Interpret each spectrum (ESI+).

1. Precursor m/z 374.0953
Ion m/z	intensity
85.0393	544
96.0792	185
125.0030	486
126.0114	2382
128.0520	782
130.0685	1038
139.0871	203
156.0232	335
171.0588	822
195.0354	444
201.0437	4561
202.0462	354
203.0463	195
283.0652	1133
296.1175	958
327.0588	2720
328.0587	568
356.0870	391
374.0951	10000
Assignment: Candidate ion formulas, none certain: C21H16N3O2S+ (74% of fragment height). If right, neutral C21H15N3O2S, [M+H]+. Assuming C21H16N3O2S+: main product ions: 327.0588 C20H11N2OS+, 296.1175 C20H14N3+, 156.0232 C5H6N3OS+, 126.0114 C4H4N3S+, 85.0393 C3H5N2O+. Elutes at 2.5 min.

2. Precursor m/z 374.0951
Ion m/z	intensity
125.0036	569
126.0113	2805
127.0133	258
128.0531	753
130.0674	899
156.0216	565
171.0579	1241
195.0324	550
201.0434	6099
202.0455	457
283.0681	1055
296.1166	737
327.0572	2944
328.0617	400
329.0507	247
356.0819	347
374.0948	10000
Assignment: Candidate ion formulas, none certain: C18H14F2N3O4+ (76% of fragment height). Elutes at 2.5 min.

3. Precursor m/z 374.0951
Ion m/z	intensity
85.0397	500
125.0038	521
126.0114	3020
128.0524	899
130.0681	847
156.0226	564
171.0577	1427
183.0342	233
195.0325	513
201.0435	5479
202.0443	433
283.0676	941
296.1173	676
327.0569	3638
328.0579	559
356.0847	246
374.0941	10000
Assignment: Candidate ion formulas, none certain: C21H16N3O2S+ (84% of fragment height); C13H20N5O4S2+ (96% of fragment height). If right, neutral C21H15N3O2S, [M+H]+. Assuming C21H16N3O2S+: fragments: 356.0847 C21H14N3OS+, 327.0569 C20H11N2OS+, 296.1173 C20H14N3+, 156.0226 C5H6N3OS+, 126.0114 C4H4N3S+, 85.0397 C3H5N2O+. Elutes at 2.5 min.

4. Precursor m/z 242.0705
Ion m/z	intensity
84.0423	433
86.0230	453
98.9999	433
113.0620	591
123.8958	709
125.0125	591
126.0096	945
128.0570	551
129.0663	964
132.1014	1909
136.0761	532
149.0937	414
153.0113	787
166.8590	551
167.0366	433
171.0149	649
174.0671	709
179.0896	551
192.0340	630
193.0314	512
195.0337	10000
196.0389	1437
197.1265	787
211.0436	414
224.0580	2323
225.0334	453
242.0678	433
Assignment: Ion formula probably C8H12N5O2S+. Confidence 0.60. Elutes at 2.5 min.
Fragment ions: 86.0230 = C3H4NO2+ (loss of C5H8N4S); 129.0663 = C5H9N2O2+ (loss of C3H3N3S); 153.0113 = C6H5N2OS+ (loss of C2H7N3O); 192.0340 = C7H6N5S+ (loss of CH6O2); 195.0337 = C7H7N4OS+ (loss of CH5NO); 242.0678 = C8H12N5O2S+ precursor

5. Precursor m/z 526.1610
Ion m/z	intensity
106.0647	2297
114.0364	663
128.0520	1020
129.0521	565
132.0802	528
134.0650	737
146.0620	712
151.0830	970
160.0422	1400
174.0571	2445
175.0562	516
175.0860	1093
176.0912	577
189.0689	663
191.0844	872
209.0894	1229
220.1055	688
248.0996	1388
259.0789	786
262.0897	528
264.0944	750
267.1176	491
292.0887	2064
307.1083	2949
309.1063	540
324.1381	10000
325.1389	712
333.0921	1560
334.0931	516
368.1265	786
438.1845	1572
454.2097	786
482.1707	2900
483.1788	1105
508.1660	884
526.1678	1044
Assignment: Ion formula probably C21H28N5O9S+. Confidence 0.63. Elutes at 2.5 min.
Fragment ions: 106.0647 = C7H8N+; 114.0364 = C5H8NS+; 128.0520 = C6H10NS+; 132.0802 = C9H10N+; 160.0422 = C6H10NO2S+; 174.0571 = C7H12NO2S+; 175.0860 = C10H11N2O+; 176.0912 = C7H14NO4+; 259.0789 = C15H15O2S+; 262.0897 = C14H16NO2S+; 292.0887 = C8H14N5O7+; 307.1083 = C18H15N2O3+; 333.0921 = C12H17N2O9+ (loss of C9H11N3S); 368.1265 = C16H22N3O5S+ (loss of C5H6N2O4); 438.1845 = C20H28N3O8+ (loss of CN2OS); 482.1707 = C20H28N5O7S+ (loss of CO2)

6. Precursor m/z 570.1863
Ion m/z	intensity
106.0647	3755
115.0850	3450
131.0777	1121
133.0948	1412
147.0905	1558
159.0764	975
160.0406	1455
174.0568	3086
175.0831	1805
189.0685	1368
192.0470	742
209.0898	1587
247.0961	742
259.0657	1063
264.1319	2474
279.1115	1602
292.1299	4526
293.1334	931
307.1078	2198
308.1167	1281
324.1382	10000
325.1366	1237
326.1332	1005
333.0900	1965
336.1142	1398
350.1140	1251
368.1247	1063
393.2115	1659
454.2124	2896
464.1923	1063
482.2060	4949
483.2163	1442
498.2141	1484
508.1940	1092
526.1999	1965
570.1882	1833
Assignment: Ion formula probably C23H32N5O10S+. Confidence 0.63. Elutes at 2.6 min.
Fragment ions: 106.0647 = C7H8N+; 147.0905 = C9H11N2+; 159.0764 = C6H11N2O3+; 175.0831 = C5H11N4O3+; 189.0685 = C7H13N2O2S+; 192.0470 = C10H10NOS+; 247.0961 = C14H15O4+; 325.1366 = C19H21N2OS+; 326.1332 = C14H20N3O6+; 333.0900 = C16H17N2O4S+; 336.1142 = C10H18N5O8+; 393.2115 = C19H29N4O5+ (loss of C4H3NO5S); 454.2124 = C20H32N5O5S+ (loss of C3O5); 482.2060 = C21H32N5O6S+ (loss of C2O4); 508.1940 = C23H30N3O10+ (loss of H2N2S); 570.1882 = C23H32N5O10S+ precursor

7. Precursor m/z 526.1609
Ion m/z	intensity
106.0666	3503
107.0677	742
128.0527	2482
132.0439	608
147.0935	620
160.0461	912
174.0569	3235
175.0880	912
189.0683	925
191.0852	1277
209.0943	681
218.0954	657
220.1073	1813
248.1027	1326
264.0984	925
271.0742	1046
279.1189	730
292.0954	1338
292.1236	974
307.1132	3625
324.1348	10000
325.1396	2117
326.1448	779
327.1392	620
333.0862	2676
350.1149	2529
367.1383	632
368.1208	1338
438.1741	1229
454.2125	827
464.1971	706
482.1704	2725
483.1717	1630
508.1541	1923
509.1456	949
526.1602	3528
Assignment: Ion formula probably C21H28N5O9S+. Confidence 0.63. Elutes at 2.6 min.
Fragment ions: 128.0527 = C6H10NS+; 132.0439 = C8H6NO+; 189.0683 = C7H13N2O2S+; 220.1073 = C11H14N3O2+; 248.1027 = C12H14N3O3+; 350.1149 = C16H20N3O4S+ (loss of C5H8N2O5); 482.1704 = C20H28N5O7S+ (loss of CO2); 526.1602 = C21H28N5O9S+ precursor

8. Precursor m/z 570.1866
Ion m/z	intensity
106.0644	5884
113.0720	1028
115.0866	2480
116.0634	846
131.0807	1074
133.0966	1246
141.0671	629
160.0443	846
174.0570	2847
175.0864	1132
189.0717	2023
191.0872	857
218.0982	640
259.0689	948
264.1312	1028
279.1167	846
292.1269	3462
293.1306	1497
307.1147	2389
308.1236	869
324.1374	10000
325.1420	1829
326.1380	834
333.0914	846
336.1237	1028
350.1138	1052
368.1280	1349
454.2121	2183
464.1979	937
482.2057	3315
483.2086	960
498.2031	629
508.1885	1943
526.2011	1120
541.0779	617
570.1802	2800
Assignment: Ion formula probably C23H32N5O10S+. Confidence 0.63. Elutes at 2.6 min.
Fragment ions: 106.0644 = C7H8N+; 115.0866 = C5H11N2O+; 131.0807 = C5H11N2O2+; 133.0966 = C5H13N2O2+; 175.0864 = C10H11N2O+; 307.1147 = C20H19OS+; 308.1236 = C14H18N3O5+; 324.1374 = C15H22N3O3S+; 336.1237 = C20H18NO4+; 454.2121 = C20H32N5O5S+ (loss of C3O5); 482.2057 = C21H32N5O6S+ (loss of C2O4); 498.2031 = C21H32N5O7S+ (loss of C2O3); 570.1802 = C23H32N5O10S+ precursor

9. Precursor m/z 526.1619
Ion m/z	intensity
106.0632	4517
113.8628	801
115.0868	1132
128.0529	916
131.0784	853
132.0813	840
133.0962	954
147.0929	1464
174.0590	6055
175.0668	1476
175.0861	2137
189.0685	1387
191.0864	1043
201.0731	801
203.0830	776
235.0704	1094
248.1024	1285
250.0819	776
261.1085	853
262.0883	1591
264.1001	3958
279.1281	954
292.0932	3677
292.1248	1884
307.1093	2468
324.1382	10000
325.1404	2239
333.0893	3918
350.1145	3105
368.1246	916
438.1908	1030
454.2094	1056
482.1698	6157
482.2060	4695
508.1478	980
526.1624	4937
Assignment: Ion formula probably C21H28N5O9S+. Confidence 0.63. Elutes at 2.6 min.
Fragment ions: 115.0868 = C5H11N2O+; 128.0529 = C6H10NS+; 132.0813 = C9H10N+; 133.0962 = C5H13N2O2+; 175.0861 = C10H11N2O+; 201.0731 = C13H13S+; 235.0704 = C11H11N2O4+; 248.1024 = C12H14N3O3+; 250.0819 = C11H12N3O4+; 261.1085 = C10H17N2O6+; 292.0932 = C13H14N3O5+; 292.1248 = C9H18N5O6+; 333.0893 = C16H17N2O4S+ (loss of C5H11N3O5); 482.1698 = C20H28N5O7S+ (loss of CO2); 508.1478 = C21H26N5O8S+ (loss of H2O); 526.1624 = C21H28N5O9S+ precursor

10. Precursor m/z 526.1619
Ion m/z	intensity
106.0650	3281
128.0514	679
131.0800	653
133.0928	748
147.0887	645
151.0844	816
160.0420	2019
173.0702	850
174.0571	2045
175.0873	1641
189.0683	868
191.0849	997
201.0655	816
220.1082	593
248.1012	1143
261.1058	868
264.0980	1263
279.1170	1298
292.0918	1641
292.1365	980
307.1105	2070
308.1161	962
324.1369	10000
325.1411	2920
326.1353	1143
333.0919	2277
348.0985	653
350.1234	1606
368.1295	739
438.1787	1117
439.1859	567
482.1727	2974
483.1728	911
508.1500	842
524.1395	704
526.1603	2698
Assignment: Ion formula probably C21H28N5O9S+. Confidence 0.63. Elutes at 2.6 min.
Fragment ions: 106.0650 = C7H8N+; 160.0420 = C6H10NO2S+; 173.0702 = C10H9N2O+; 189.0683 = C7H13N2O2S+; 220.1082 = C11H14N3O2+; 261.1058 = C14H17N2OS+; 264.0980 = C12H14N3O4+; 292.1365 = C16H22NO2S+; 307.1105 = C15H19N2O3S+; 324.1369 = C15H22N3O3S+; 333.0919 = C12H17N2O9+ (loss of C9H11N3S); 348.0985 = C19H14N3O4+ (loss of C2H14N2O5S); 438.1787 = C19H28N5O5S+ (loss of C2O4); 508.1500 = C21H26N5O8S+ (loss of H2O); 526.1603 = C21H28N5O9S+ precursor

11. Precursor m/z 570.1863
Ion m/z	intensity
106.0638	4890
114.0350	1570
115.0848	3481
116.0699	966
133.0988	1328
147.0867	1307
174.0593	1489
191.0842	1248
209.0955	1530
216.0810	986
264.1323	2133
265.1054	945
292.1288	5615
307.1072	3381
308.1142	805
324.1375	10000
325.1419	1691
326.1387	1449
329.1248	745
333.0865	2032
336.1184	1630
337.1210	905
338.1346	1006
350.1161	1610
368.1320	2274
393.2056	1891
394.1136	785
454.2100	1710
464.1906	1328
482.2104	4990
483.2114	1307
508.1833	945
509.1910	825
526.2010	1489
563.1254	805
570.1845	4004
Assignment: Ion formula probably C23H32N5O10S+. Confidence 0.63. Elutes at 2.6 min.
Fragment ions: 116.0699 = C5H10NO2+; 147.0867 = C4H11N4O2+; 292.1288 = C14H18N3O4+; 324.1375 = C15H22N3O3S+; 333.0865 = C11H17N4O6S+; 337.1210 = C16H21N2O4S+; 338.1346 = C15H20N3O6+; 350.1161 = C16H20N3O4S+; 393.2056 = C20H31N3O3S+•; 394.1136 = C18H20NO9+ (loss of C5H12N4OS); 454.2100 = C20H32N5O5S+ (loss of C3O5); 482.2104 = C22H32N3O9+ (loss of CN2OS); 508.1833 = C22H30N5O7S+ (loss of CH2O3); 570.1845 = C23H32N5O10S+ precursor

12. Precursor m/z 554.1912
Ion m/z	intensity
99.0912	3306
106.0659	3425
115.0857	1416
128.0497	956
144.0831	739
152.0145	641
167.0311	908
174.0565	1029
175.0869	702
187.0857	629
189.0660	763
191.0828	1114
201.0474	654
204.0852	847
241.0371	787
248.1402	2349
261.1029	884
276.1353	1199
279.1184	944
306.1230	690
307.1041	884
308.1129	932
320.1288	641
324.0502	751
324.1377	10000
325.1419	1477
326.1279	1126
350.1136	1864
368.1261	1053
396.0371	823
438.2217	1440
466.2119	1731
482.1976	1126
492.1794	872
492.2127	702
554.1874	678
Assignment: Likely formula C23H31N5O9S ([M+H]+, ion C23H32N5O9S+). Confidence 0.77. Elutes at 2.6 min.
Fragment ions: 99.0912 = C5H11N2+; 106.0659 = C7H8N+; 115.0857 = C5H11N2O+; 128.0497 = C9H6N+; 144.0831 = C7H14NS+; 175.0869 = C10H11N2O+; 187.0857 = C11H11N2O+; 189.0660 = C10H9N2O2+; 201.0474 = C11H9N2S+; 241.0371 = C7H13O7S+; 248.1402 = C15H20O3+•; 307.1041 = C13H15N4O5+; 320.1288 = C20H18NO3+; 324.1377 = C15H22N3O3S+; 368.1261 = C16H22N3O5S+ (loss of C7H10N2O4); 396.0371 = C16H14NO9S+ (loss of C7H18N4); 438.2217 = C21H32N3O7+ (loss of C2N2O2S); 466.2119 = C21H32N5O5S+ (loss of C2O4); 482.1976 = C21H30N4O9+•; 554.1874 = C23H32N5O9S+ precursor
Candidates for C23H31N5O9S [M+H]+, with the chance of each: CCN(CCNC(=O)NC(C(=O)NC(C(=O)O)C1NC(C(=O)O)C(C)(C)S1)c1ccccc1)C(=O)C(=O)O 28%; not listed 72%

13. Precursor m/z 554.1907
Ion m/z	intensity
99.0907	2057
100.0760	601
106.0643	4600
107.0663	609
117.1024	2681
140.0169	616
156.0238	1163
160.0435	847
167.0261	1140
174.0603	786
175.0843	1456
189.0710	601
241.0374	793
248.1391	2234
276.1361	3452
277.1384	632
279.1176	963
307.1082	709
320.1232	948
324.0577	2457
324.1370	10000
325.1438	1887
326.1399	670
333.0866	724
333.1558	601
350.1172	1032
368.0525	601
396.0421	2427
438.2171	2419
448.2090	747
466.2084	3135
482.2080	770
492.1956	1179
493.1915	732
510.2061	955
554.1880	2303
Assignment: Likely formula C23H31N5O9S ([M+H]+, ion C23H32N5O9S+). Likely class: Carboxylic acids and derivatives. Confidence 0.79. Elutes at 2.6 min.
Fragment ions: 99.0907 = C5H11N2+; 100.0760 = C5H10NO+; 106.0643 = C7H8N+; 117.1024 = C5H13N2O+; 140.0169 = C6H6NOS+; 167.0261 = C7H7N2OS+; 248.1391 = C13H18N3O2+; 276.1361 = C11H22N3O3S+; 307.1082 = C18H15N2O3+; 324.0577 = C11H10N5O7+; 324.1370 = C15H22N3O3S+; 333.0866 = C11H17N4O6S+; 333.1558 = C16H21N4O4+; 368.0525 = C14H14N3O7S+ (loss of C9H18N2O2); 438.2171 = C20H32N5O4S+ (loss of C3O5); 448.2090 = C22H30N3O7+ (loss of CH2N2O2S); 482.2080 = C21H32N5O6S+ (loss of C2O3); 492.1956 = C23H30N3O9+ (loss of H2N2S); 493.1915 = C22H29N4O9+ (loss of CH3NS); 554.1880 = C23H32N5O9S+ precursor
Candidates for C23H31N5O9S [M+H]+, with the chance of each: CCN(CCNC(=O)NC(C(=O)NC(C(=O)O)C1NC(C(=O)O)C(C)(C)S1)c1ccccc1)C(=O)C(=O)O 28%; not listed 72%

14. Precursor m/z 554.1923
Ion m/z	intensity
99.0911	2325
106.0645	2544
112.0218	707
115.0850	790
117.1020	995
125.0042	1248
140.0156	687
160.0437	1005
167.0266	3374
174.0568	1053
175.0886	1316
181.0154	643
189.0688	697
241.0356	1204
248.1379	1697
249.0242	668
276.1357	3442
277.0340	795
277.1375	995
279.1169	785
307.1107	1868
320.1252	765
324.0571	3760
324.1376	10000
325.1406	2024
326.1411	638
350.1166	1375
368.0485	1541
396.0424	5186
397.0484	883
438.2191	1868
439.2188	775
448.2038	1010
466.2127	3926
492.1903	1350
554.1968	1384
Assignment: Likely formula C23H31N5O9S ([M+H]+, ion C23H32N5O9S+). Confidence 0.77. Elutes at 2.6 min.
Fragment ions: 99.0911 = C5H11N2+; 106.0645 = C7H8N+; 112.0218 = C5H6NS+; 117.1020 = C5H13N2O+; 125.0042 = C4H3N3S+•; 140.0156 = C6H6NOS+; 167.0266 = C7H7N2OS+; 248.1379 = C13H18N3O2+; 307.1107 = C15H19N2O3S+; 324.0571 = C11H10N5O7+; 324.1376 = C15H22N3O3S+; 350.1166 = C16H20N3O4S+; 368.0485 = C9H14N5O9S+ (loss of C14H18); 439.2188 = C20H31N4O7+ (loss of C3HNO2S); 466.2127 = C21H32N5O5S+ (loss of C2O4); 492.1903 = C22H30N5O6S+ (loss of CH2O3); 554.1968 = C23H32N5O9S+ precursor
Candidates for C23H31N5O9S [M+H]+, with the chance of each: CCN(CCNC(=O)NC(C(=O)NC(C(=O)O)C1NC(C(=O)O)C(C)(C)S1)c1ccccc1)C(=O)C(=O)O 28%; not listed 72%

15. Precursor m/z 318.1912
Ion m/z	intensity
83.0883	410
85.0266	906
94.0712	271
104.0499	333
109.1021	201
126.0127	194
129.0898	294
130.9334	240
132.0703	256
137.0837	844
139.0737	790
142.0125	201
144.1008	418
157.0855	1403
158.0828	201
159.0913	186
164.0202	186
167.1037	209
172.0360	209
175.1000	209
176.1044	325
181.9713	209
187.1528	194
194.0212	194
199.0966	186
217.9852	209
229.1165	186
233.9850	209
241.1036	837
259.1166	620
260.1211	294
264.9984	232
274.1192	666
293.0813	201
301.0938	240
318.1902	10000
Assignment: Tentatively the lipid CAR 8:1;O2 (C15H27NO6, [M+H]+). Elutes at 2.6 min.

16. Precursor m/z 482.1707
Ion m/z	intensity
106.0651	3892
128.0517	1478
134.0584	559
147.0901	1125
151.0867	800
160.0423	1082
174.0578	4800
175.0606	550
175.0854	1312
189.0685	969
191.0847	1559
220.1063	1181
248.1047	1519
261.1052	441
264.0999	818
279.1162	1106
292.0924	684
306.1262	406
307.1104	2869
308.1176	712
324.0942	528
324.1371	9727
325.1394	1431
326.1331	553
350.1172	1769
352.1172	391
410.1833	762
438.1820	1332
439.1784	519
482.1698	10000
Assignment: Likely formula C20H27N5O7S ([M+H]+, ion C20H28N5O7S+). Confidence 0.79. Elutes at 2.6 min.
Fragment ions: 106.0651 = C7H8N+; 128.0517 = C6H10NS+; 151.0867 = C8H11N2O+; 160.0423 = C6H10NO2S+; 174.0578 = C7H12NO2S+; 175.0854 = C10H11N2O+; 189.0685 = C7H13N2O2S+; 261.1052 = C14H17N2OS+; 279.1162 = C14H19N2O2S+; 306.1262 = C15H20N3O2S+ (loss of C5H8N2O5); 307.1104 = C15H19N2O3S+ (loss of C5H9N3O4); 308.1176 = C13H18N5O2S+ (loss of C7H10O5); 324.0942 = C12H14N5O6+ (loss of C8H14OS); 324.1371 = C15H22N3O3S+ (loss of C5H6N2O4); 350.1172 = C16H20N3O4S+ (loss of C4H8N2O3); 352.1172 = C12H22N3O7S+ (loss of C8H6N2); 410.1833 = C18H28N5O4S+ (loss of C2O3); 482.1698 = C20H28N5O7S+ precursor

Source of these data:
Source: Homo sapiens
MS platform: maXis impact HD
Sample: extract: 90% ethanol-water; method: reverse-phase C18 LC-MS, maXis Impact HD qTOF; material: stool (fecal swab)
Project: American Gut Phase 1 - Metabolomics
